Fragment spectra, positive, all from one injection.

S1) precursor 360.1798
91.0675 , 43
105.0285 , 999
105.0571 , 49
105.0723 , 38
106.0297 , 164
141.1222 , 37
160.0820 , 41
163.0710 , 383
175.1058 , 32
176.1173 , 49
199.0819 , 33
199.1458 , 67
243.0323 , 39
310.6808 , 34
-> Tentative composition C20H26NO5+. This ion alone may not settle the call. Much of the strong signal is not assigned to this ion. Elutes at 6.1 min.

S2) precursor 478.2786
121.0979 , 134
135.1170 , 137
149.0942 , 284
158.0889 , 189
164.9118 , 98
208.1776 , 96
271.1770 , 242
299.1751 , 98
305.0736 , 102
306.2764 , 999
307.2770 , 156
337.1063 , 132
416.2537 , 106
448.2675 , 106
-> Tentative composition C26H40NO7+. Elutes at 6.2 min.
Peak assignments: 448.2675 C25H38NO6+ loss of CH2O | 416.2537 C25H36O5+• | 306.2764 C20H36NO+ | 299.1751 C23H23+ | 149.0942 C10H13O+

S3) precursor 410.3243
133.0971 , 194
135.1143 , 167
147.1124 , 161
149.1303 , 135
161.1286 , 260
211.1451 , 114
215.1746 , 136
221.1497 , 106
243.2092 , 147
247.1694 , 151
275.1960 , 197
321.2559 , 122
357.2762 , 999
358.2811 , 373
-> Composition C24H44NO4+; not identified further. Class: Steroids and steroid derivatives. Elutes at 6.2 min.
Possible structures for C24H40O4 [M+NH4]+ (probability): Hyodeoxycholic acid, CC(CCC(=O)O)C1CCC2C3CC(O)C4CC(O)CCC4(C)C3CCC12C 0.10 | Deoxycholic acid, CC(CCC(=O)O)C1CCC2C3CCC4CC(O)CCC4(C)C3CC(O)C12C 0.08 | CC(CCC(=O)O)C1CCC2C3CCC4CC(O)CCC4(C)C3C(O)CC12C 0.05 | CC(CCC(=O)O)C1CCC2C1C(C)CC1C2C(O)CC2CC(O)CCC21C 0.04 | Isodeoxycholic acid, CC(CCC(=O)O)C1CCC2C3C(O)CC4CCCCC4(C)C3CC(O)C12C 0.04 | other 0.69
Peak assignments: 357.2762 C24H37O2+ loss of 2 H2O + NH3 | 321.2559 C24H33+ loss of H11NO4 | 221.1497 C14H21O2+ | 211.1451 C16H19+ | 149.1303 C11H17+ | 135.1143 C10H15+

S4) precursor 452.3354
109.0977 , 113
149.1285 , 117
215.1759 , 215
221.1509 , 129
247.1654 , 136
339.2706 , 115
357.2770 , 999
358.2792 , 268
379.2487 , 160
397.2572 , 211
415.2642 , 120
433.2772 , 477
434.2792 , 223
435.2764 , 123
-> [M+NH4]+ of C26H42O5; a weak lead is CC(=O)OC1CCC2(C)C(CCC3C2CC(O)C2(C)C(C(C)CCC(=O)O)CCC32)C1 or something close to it. Elutes at 6.3 min.

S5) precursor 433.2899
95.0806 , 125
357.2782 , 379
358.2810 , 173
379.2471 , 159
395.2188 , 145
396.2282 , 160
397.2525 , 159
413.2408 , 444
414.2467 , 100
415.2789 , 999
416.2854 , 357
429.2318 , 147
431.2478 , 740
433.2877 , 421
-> Tentative composition C24H42NaO5+. This scan alone may not settle the call. Elutes at 6.3 min.

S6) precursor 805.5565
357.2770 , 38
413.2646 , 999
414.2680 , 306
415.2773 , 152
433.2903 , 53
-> [M+Na]+ of C48H78O8; a weak lead is CC(CCC(=O)O)C1CCC2C3C(O)CC4CC(OC(=O)CCC(C)C5CCC6C7C(O)CC8CC(O)CCC8(C)C7CC(O)C56C)CCC4(C)C3CCC12C or something close to it. This ion alone may not settle the call. Elutes at 6.3 min.
Peak assignments: 413.2646 C26H37O4+

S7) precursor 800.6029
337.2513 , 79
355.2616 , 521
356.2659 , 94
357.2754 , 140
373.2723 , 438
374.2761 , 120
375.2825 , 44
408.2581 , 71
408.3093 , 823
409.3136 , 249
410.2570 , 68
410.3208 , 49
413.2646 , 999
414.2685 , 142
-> Tentative composition C48H82NO8+. Elutes at 6.3 min.
Peak assignments: 413.2646 C26H37O4+ | 410.3208 C24H44NO4+ | 373.2723 C27H35N+• | 357.2754 C24H37O2+ | 355.2616 C24H35O2+

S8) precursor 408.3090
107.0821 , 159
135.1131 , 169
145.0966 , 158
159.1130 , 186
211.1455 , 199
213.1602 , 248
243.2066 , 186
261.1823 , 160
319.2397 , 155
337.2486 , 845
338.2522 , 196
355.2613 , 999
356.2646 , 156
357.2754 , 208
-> [M+NH4]+ of C24H38O4; a weak lead is 7alpha-hydroxy-3-oxo-5beta-cholan-24-oate, CC(CCC(=O)O)C1CCC2C3C(O)CC4CC(=O)CCC4(C)C3CCC12C or something close to it. Elutes at 6.3 min.
Possible structures for C24H38O4 [M+NH4]+ (probability): 7alpha-hydroxy-3-oxo-5beta-cholan-24-oate, CC(CCC(=O)O)C1CCC2C3C(O)CC4CC(=O)CCC4(C)C3CCC12C 0.40 | 12alpha-hydroxy-3-oxo-5beta-cholan-24-oate, CC(CCC(=O)O)C1CCC2C3CCC4CC(=O)CCC4(C)C3CC(O)C12C 0.24 | 3beta-Hydroxy-11-oxo-5beta-cholan-24-oic Acid, CC(CCC(=O)O)C1CCC2C3CCC4CC(O)CCC4(C)C3C(=O)CC12C 0.06 | CC(CCC(=O)O)C1CCC2C3CC(=O)C4CC(O)CCC4(C)C3CCC12C 0.05 | other 0.25
Peak assignments: 355.2613 C24H35O2+ loss of 2 H2O + NH3 | 337.2486 C24H33O+ loss of H9NO3 | 319.2397 C24H31+ loss of H11NO4 | 261.1823 C17H25O2+ | 243.2066 C18H27+ | 213.1602 C16H21+ | 211.1455 C16H19+

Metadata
Sample origin: Mus musculus
Mass spectrometer: maXis
Strain: C57BL/6NHsd
Material: feces
Data set: Letrozole Treated Mice Fecal Metabolome
